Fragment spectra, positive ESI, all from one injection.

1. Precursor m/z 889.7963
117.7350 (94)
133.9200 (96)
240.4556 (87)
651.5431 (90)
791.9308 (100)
Ion formula probably C55H105N2O6+. This ion alone may not settle the call. Some main peaks are unassigned, so the spectrum may be mixed. It comes off at 18.1 min.

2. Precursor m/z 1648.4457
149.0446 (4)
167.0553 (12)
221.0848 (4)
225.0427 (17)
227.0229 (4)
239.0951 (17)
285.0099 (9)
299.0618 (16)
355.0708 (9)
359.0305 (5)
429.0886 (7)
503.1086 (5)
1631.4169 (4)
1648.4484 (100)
Reads as siloxane background ion. Confidence 0.95. It comes off at 18.1 min.

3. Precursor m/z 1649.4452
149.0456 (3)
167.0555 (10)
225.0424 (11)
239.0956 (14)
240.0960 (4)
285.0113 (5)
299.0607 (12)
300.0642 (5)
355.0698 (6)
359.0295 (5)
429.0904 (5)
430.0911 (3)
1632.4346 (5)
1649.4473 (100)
Reads as siloxane background ion. Confidence 0.95. It comes off at 18.1 min.

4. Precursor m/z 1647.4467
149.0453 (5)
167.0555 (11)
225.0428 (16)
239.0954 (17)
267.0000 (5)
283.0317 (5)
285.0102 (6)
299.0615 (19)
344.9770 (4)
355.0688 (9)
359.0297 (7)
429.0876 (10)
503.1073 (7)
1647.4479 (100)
Reads as siloxane background ion. Confidence 0.95. It comes off at 18.1 min.

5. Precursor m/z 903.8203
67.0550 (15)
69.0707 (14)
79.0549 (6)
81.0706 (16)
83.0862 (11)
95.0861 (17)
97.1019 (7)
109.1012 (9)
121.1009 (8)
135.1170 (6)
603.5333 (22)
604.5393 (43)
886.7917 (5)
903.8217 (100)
Ion formula C57H108NO6+; adduct and structure open. What was isolated is the M+1 isotope of that ion. Confidence 0.98. It comes off at 18.3 min.

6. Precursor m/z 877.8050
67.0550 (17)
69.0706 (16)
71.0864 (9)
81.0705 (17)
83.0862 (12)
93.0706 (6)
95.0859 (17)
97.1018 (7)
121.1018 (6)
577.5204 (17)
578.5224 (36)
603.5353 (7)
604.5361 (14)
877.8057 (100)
Ion formula C55H106NO6+; adduct and structure open. What was isolated is the M+1 isotope of that ion. Confidence 0.98. It comes off at 18.4 min.

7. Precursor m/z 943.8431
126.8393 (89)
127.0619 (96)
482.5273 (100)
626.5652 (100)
Ion formula probably C59H111N2O6+. This ion alone may not settle the call. It comes off at 18.4 min.

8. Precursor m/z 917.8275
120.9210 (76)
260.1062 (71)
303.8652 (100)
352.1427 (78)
Ion formula probably C57H109N2O6+. This ion alone may not settle the call. Some main peaks are unassigned, so the spectrum may be mixed. It comes off at 18.4 min.

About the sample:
Species: Mus musculus
Instrument: Thermo Q Exactive HF hybrid Orbitrap
Study design: Murine pancreatic cancer cells were treated with the glutamine antagonist DON or vehicle and analysed by lipidomics. The study asks how broad glutamine antagonism changes membrane lipid levels in PDAC cells.
Sample metadata: treatment: vehicle; material: Cultured cells; vehicle: Vehicle; chromatography: HILIC; WatersTM CSH-C18 (2.1 x100 mm, 1.7 μm)
Data set: Targeting Pancreatic Cancer Metabolic Dependencies through Glutamine Antagonism (Lipidomics mus musculus)
Accession: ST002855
